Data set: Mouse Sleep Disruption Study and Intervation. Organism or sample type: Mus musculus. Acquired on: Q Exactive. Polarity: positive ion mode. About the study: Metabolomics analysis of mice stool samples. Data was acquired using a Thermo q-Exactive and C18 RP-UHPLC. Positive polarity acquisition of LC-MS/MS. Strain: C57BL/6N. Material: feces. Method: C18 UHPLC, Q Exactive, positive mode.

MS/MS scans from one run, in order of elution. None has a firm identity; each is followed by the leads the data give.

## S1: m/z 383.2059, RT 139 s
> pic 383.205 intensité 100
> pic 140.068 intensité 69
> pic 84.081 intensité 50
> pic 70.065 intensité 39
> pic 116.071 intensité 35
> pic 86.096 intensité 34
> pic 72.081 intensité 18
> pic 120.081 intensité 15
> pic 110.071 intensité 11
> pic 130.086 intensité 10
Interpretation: Low-mass fragments fit 120.081 C8H10N+, 116.071 C5H10NO2+, 86.096 C5H12N+, 84.081 C5H10N+, 72.081 C4H10N+, 70.065 C4H8N+. Possible markers: 120.081 (phenylalanine immonium), 86.096 (leucine or isoleucine immonium), 84.081 (lysine or pipecolate immonium). Formula candidates: C21H27N4O3+ (96% of fragment height).

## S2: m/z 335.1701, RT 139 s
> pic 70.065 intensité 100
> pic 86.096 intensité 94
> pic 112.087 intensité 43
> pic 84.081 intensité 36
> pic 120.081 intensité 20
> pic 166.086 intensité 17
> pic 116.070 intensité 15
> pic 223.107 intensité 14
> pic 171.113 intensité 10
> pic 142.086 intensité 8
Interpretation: Tentative composition C16H23N4O4+.
Peak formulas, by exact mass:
  70.065 = C4H8N+
  84.081 = C5H10N+
  86.096 = C5H12N+
  112.087 = C5H10N3+
  116.070 = C5H10NO2+
  120.081 = C8H10N+
  142.086 = C7H12NO2+
  166.086 = C9H12NO2+
  171.113 = C8H15N2O2+
  223.107 = C11H15N2O3+

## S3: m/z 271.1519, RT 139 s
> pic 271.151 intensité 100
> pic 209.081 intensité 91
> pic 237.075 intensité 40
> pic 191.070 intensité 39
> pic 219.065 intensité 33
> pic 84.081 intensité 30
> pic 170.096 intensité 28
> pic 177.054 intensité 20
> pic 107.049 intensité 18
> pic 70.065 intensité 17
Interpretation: Low-mass fragments fit 84.081 C5H10N+, 70.065 C4H8N+. Possible markers: 84.081 (lysine or pipecolate immonium), 70.065 (proline immonium).

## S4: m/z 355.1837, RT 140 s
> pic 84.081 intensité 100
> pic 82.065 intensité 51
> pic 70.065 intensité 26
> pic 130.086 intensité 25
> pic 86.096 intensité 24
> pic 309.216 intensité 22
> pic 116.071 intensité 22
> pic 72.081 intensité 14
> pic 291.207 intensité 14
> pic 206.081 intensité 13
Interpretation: C17H27N2O6+; most likely C17H26N2O6 as [M+H]+. No structure assigned. A better scan would help confirm this.
Peak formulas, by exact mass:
  70.065 = C4H8N+
  72.081 = C4H10N+
  82.065 = C5H8N+
  84.081 = C5H10N+
  86.096 = C5H12N+
  116.071 = C5H10NO2+
  206.081 = C11H12NO3+

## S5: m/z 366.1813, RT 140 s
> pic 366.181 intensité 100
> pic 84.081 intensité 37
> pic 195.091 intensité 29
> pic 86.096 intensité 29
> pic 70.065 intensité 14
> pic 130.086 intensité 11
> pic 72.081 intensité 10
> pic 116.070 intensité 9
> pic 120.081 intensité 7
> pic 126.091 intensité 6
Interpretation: C21H24N3O3+; most likely C21H23N3O3 as [M+H]+. No structure assigned. A better scan would help confirm this.
Peak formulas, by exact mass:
  70.065 = C4H8N+
  72.081 = C4H10N+
  84.081 = C5H10N+
  86.096 = C5H12N+
  116.070 = C5H10NO2+
  120.081 = C8H10N+
  126.091 = C7H12NO+
  195.091 = C13H11N2+
  366.181 = C21H24N3O3+ (precursor)

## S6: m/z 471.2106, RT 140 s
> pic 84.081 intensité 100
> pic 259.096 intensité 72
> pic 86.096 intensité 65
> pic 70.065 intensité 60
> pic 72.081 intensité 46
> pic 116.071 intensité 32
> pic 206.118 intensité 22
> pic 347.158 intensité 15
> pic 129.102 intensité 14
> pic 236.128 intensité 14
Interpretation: Low-mass fragments fit 116.071 C5H10NO2+, 86.096 C5H12N+, 84.081 C5H10N+, 72.081 C4H10N+, 70.065 C4H8N+. Possible markers: 86.096 (leucine or isoleucine immonium), 84.081 (lysine or pipecolate immonium), 70.065 (proline immonium).

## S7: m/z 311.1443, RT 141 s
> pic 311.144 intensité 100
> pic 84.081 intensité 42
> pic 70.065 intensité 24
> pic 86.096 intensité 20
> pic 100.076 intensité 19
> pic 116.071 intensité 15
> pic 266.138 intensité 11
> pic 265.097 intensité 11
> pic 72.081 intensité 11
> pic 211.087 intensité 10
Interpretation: Formula candidates: C11H23N2O8+ (74% of fragment height). If right, neutral C11H22N2O8, [M+H]+. If C11H23N2O8+: fragments: 116.071 C5H10NO2+, 100.076 C5H10NO+, 86.096 C5H12N+, 84.081 C5H10N+, 72.081 C4H10N+, 70.065 C4H8N+.

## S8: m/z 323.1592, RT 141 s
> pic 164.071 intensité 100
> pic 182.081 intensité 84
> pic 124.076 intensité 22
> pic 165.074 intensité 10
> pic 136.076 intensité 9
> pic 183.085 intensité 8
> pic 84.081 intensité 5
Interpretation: Tentative composition C16H23N2O5+.
Peak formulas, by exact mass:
  84.081 = C5H10N+
  124.076 = C7H10NO+
  136.076 = C8H10NO+
  164.071 = C9H10NO2+
  182.081 = C9H12NO3+
